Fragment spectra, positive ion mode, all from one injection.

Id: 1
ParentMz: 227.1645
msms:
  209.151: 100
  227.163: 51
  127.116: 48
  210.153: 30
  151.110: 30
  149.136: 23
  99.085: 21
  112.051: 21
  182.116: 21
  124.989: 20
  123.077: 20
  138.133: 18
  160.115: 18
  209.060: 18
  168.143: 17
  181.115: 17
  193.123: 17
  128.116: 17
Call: Tentative composition C13H23O3+. Some main peaks are unassigned, so the spectrum may be mixed. RT 2.7 min.

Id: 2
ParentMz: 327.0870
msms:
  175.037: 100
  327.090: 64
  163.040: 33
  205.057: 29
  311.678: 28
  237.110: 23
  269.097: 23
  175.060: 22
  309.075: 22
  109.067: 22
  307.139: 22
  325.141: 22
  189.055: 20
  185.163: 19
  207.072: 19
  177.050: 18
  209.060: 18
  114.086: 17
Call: Tentative composition C18H15O6+. Some main peaks are unassigned, so the spectrum may be mixed. RT 2.7 min.

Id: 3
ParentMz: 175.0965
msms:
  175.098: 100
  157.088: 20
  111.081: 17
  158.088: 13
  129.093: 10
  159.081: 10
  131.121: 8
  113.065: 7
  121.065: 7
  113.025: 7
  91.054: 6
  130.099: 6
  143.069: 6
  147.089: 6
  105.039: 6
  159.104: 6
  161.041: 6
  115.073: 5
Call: Ion C8H15O4+, likely [M+H]+ of C8H14O4; structure open. RT 2.7 min.

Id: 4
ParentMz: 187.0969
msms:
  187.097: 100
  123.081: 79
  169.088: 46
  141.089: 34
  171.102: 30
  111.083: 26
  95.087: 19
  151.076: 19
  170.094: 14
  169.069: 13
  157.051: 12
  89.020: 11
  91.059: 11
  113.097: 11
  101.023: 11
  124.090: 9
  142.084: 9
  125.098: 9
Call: Ion C9H15O4+, likely [M+H]+ of C9H14O4; structure open. RT 2.4 min.
Peaks:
187.097 C9H15O4+ (precursor)
169.088 C9H13O3+ (loss of H2O)
157.051 C7H9O4+ (loss of C2H6)
151.076 C9H11O2+ (loss of 2 H2O)
125.098 C8H13O+ (loss of CH2O3)
123.081 C8H11O+ (loss of CH2O2 + H2O)
113.097 C7H13O+ (loss of C2H2O3)
101.023 C4H5O3+ (loss of C5H10O)
95.087 C7H11+ (loss of C2H4O4)

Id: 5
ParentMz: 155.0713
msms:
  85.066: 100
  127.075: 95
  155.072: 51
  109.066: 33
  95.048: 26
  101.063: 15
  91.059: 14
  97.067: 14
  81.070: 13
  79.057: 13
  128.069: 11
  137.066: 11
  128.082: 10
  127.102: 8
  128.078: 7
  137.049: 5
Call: Ion formula C8H11O3+; adduct and structure open. A better scan would help confirm this. RT 2.6 min.
Peaks:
155.072 C8H11O3+ (precursor)
127.075 C7H11O2+ (loss of CO)
109.066 C7H9O+ (loss of CH2O2)
95.048 C6H7O+ (loss of C2H4O2)
85.066 C5H9O+ (loss of C3H2O2)
81.070 C6H9+ (loss of C2H2O3)

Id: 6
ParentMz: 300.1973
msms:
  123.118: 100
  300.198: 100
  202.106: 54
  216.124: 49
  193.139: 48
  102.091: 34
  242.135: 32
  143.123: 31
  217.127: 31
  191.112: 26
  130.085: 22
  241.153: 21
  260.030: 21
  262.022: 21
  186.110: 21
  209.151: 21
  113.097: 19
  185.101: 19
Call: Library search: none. Formula: undetermined. Small ions: 123.118 C9H15+. RT 2.5 min.

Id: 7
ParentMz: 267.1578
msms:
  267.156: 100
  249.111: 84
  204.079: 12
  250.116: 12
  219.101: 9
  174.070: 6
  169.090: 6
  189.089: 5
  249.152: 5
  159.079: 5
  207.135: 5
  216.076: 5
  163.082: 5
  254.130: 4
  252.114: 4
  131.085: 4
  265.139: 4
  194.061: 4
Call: Tentative composition C15H23O4+. A better scan would help confirm this. RT 2.7 min.

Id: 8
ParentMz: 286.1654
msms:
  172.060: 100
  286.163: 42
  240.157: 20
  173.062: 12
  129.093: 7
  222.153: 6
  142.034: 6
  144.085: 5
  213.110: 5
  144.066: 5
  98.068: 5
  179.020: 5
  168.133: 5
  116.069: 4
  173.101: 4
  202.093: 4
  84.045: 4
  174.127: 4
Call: Ion C14H24NO5+, likely [M+H]+ of C14H23NO5; structure open. Class: Carboxylic acids and derivatives. A better scan would help confirm this. RT 2.5 min.
Peaks:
286.163 C14H24NO5+ (precursor)
240.157 C13H22NO3+ (loss of CH2O2)
213.110 C11H17O4+ (loss of C3H7NO)
174.127 C12H16N+
172.060 C7H10NO4+
144.066 C6H10NO3+
129.093 C7H13O2+
84.045 C4H6NO+

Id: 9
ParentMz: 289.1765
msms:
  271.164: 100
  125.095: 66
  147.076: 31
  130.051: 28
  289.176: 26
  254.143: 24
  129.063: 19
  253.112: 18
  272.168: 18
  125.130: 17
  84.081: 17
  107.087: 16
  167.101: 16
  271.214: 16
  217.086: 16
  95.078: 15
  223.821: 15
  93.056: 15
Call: Tentative composition C13H25N2O5+. A better scan would help confirm this. RT 2.6 min.
Ranked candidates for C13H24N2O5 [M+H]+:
CCCCC(C)(O)CC(=O)NC(CCC(N)=O)C(=O)O: 6%
5-amino-2-(3-hydroxyoctanoylamino)-5-oxopentanoic acid, CCCCCC(O)CC(=O)NC(CCC(N)=O)C(=O)O (in silico): 4%
none of these: 90%
Peaks:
289.176 C13H25N2O5+ (precursor)
271.164 C13H23N2O4+ (loss of H2O)
167.101 C5H15N2O4+
147.076 C5H11N2O3+
130.051 C5H8NO3+
125.095 C8H13O+
107.087 C8H11+
93.056 C3H9O3+
84.081 C5H10N+

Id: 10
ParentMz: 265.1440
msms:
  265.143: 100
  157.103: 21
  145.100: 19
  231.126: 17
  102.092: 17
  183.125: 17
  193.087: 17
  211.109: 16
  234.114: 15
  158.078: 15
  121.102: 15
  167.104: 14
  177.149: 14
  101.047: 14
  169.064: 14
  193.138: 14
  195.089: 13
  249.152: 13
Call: Tentative composition C15H21O4+. Some main peaks are unassigned, so the spectrum may be mixed. RT 2.5 min.

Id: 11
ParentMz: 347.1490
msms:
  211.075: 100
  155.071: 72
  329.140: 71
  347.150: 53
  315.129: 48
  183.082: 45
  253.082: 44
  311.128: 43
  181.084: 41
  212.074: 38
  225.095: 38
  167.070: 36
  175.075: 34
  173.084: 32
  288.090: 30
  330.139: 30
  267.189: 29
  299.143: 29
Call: Tentative composition C19H23O6+. Some main peaks are unassigned, so the spectrum may be mixed. RT 2.5 min.

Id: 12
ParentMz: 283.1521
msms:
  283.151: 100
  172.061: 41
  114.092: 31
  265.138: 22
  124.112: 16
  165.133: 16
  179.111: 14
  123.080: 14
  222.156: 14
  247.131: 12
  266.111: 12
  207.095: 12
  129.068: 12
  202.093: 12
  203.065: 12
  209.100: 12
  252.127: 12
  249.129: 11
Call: Tentative composition C15H23O5+. A better scan would help confirm this. Some main peaks are unassigned, so the spectrum may be mixed. RT 2.5 min.

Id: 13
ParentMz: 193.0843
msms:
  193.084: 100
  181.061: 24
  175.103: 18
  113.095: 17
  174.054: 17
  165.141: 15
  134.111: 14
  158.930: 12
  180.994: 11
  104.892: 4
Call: Tentative composition C9H14NaO3+. A better scan would help confirm this. RT 2.5 min.

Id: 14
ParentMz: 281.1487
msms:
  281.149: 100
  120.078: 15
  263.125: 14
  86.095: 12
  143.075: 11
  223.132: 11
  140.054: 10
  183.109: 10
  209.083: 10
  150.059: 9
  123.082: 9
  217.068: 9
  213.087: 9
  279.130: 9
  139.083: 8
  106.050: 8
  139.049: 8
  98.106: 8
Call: Tentative composition C14H21N2O4+. This spectrum alone may not be enough to confirm it. RT 2.6 min.

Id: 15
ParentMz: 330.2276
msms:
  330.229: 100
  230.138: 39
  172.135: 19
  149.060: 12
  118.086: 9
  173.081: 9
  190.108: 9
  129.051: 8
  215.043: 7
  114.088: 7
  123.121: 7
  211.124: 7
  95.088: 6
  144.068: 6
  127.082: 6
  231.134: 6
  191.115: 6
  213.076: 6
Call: Tentative composition C17H32NO5+. A better scan would help confirm this. RT 2.4 min.
Ranked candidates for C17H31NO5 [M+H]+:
CCOC(=O)CCC(=O)OC1CC(C)(C)N(CCO)C(C)(C)C1 (in silico): 14%
none of these: 86%
Peaks:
330.229 C17H32NO5+ (precursor)
230.138 C11H20NO4+
190.108 C8H16NO4+
173.081 C8H13O4+
172.135 C9H18NO2+
149.060 C9H9O2+
118.086 C5H12NO2+

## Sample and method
Organism or sample type: Homo sapiens
Instrument: maXis
Time: Week 11
Material: skin swab, armpit
Clinical group: healthy
Method: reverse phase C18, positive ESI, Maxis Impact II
Dataset: Lululemon clothes study
MassIVE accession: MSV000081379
